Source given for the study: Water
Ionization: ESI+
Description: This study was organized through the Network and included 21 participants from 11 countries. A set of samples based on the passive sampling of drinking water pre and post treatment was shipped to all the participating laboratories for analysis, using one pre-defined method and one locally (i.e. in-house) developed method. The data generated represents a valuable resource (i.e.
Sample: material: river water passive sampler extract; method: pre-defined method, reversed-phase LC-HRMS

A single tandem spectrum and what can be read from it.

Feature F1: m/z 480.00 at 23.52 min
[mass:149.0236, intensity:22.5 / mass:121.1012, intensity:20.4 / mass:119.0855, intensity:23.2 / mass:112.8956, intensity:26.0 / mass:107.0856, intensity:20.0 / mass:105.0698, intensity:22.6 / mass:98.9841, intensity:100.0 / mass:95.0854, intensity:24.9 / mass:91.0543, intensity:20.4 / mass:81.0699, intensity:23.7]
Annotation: Likely inorganic or metal-containing ion. This scan alone may not settle the call.
